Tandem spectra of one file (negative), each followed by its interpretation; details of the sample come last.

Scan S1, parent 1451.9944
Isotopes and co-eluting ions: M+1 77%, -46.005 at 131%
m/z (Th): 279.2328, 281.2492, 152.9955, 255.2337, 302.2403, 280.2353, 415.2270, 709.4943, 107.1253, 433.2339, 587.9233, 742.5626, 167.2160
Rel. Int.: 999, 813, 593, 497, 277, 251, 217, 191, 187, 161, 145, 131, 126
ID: Ion formula probably C81H145O17P2-. (p = 0.73). Eluted at 14.5 min.
Peaks:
152.9955 C3H6O5P-
255.2337 C16H31O2-
279.2328 C18H31O2-
281.2492 C18H33O2-
415.2270 C21H36O6P-

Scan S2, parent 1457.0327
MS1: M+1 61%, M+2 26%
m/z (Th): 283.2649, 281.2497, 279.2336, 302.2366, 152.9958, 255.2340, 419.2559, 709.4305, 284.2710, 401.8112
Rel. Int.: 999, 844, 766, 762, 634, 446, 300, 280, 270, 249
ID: A weak lead: CL 72:4, C81H150O17P2, [M-H]-. What was isolated is the M+1 isotope of that ion. (p = 0.67). Eluted at 14.5 min.

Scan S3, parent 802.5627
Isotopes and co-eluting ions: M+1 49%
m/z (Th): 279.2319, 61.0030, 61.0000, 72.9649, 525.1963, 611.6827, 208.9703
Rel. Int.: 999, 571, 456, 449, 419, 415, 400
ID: Ion formula probably C43H81NO10P-. Some main peaks are unassigned, so the spectrum may be mixed. Eluted at 14.5 min.

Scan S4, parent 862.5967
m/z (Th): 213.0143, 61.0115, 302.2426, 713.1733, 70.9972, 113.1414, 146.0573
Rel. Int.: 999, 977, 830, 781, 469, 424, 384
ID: Ion formula probably C49H85NO9P-. The spectrum may be mixed. Eluted at 14.5 min.

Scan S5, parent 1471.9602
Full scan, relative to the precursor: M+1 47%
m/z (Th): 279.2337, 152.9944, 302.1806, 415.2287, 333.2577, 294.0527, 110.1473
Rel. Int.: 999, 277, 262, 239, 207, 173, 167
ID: A weak lead: CL 72:7, C81H144O17P2, [M+Na-2H]-. Another ion of the same compound would help confirm this. (p = 0.63). Eluted at 14.6 min.
Peaks:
152.9944 CH7NaO5P-
279.2337 C18H31O2-

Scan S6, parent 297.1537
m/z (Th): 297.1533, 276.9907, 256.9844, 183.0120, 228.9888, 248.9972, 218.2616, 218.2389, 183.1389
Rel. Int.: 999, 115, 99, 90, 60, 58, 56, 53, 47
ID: Ion C16H25O3S-, likely [M-H]- of C16H26O3S; structure open. The spectrum may be mixed. Eluted at 14.7 min.

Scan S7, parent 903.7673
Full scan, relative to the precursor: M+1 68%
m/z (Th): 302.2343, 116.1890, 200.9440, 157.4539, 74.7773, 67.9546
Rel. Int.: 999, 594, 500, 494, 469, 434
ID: Ion formula probably C56H103O8-. Some main peaks are unassigned, so the spectrum may be mixed. Eluted at 14.7 min.

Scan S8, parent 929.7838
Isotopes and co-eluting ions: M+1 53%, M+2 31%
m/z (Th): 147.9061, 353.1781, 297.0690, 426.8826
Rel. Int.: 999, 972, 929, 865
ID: Ion formula probably C58H105O8-. Eluted at 14.7 min.

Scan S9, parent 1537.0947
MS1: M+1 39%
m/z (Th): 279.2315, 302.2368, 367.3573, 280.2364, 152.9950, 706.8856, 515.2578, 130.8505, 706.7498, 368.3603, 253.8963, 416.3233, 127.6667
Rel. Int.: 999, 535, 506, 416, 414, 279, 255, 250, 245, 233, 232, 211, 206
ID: Ion formula probably C87H157O17P2-. What was isolated is the M+1 isotope of that ion. Eluted at 14.8 min.

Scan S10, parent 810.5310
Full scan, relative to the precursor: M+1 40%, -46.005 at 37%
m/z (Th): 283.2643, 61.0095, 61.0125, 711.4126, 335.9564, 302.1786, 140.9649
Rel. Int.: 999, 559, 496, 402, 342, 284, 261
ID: Ion formula probably C44H77NO10P-. (p = 0.54). Eluted at 14.8 min.
Peaks:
283.2643 C18H35O2-
302.1786 C18H24NO3-
711.4126 C37H62NO10P-•

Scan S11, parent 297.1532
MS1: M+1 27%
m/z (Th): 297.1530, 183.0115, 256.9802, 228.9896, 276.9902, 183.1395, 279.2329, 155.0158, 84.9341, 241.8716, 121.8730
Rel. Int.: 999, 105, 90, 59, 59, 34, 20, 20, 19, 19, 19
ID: Ion C16H25O3S-, likely [M-H]- of C16H26O3S; structure open. Eluted at 15.0 min.

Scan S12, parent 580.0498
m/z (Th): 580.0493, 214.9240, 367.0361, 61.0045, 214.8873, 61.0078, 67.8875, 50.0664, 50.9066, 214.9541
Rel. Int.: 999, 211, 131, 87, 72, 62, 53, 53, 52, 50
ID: Reads as inorganic or metal-containing ion. A better scan would help confirm this. (p = 0.78). Eluted at 15.0 min.

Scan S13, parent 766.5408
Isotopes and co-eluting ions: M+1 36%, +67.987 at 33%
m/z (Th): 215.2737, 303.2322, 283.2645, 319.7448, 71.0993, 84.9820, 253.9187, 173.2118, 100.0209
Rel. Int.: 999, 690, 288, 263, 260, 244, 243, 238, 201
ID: Ion formula probably C43H77NO8P-. Some main peaks are unassigned, so the spectrum may be mixed. Eluted at 15.1 min.

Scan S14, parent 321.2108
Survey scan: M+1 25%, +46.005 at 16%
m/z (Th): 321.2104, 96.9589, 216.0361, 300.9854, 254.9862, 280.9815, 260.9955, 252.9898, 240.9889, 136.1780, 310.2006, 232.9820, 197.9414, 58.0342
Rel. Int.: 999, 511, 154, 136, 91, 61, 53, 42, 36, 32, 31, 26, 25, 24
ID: Ion C16H33O4S-, likely [M-H]- of C16H34O4S; structure open. Eluted at 15.3 min.

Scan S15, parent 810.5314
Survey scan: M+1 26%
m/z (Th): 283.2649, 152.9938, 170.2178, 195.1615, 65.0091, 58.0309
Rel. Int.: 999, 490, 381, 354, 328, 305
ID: Ion formula probably C44H77NO10P-. A better scan would help confirm this. Eluted at 15.5 min.

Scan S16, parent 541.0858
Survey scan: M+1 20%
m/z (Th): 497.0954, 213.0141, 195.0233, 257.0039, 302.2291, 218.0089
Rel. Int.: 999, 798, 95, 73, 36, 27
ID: Candidate ion formulas, none certain: C30H16F3N2O3S- 0.19. Eluted at 15.7 min.

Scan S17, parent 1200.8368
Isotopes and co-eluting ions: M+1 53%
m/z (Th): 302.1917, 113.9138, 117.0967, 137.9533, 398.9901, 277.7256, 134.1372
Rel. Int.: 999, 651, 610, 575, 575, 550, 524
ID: Ion C62H110N11O12-, likely [M-H]- of C62H111N11O12; structure open. Some main peaks are unassigned, so the spectrum may be mixed. Eluted at 15.7 min.

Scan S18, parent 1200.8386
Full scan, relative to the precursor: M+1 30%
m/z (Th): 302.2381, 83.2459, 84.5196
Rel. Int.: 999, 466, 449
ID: Ion C62H110N11O12-, likely [M-H]- of C62H111N11O12; structure open. A better scan would help confirm this. (p = 0.76). Eluted at 15.9 min.
Peaks:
302.2381 C19H30N2O-•

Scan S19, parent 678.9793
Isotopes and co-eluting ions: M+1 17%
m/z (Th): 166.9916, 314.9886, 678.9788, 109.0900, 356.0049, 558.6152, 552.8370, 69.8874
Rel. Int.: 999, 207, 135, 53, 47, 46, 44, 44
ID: Candidate ion formulas, none certain: C17H16N2O25P- 0.32. Eluted at 16.0 min.

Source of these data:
Species: Mus musculus
Instrument: Thermo Q Exactive HF-X Orbitrap
Preparation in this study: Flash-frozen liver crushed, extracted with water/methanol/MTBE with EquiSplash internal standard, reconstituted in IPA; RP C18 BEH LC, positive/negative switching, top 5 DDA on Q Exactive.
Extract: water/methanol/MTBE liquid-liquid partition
Material: liver
Method: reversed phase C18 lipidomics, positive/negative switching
Genotype: p53 K316P mutant
Strain: C57BL/6J
Project: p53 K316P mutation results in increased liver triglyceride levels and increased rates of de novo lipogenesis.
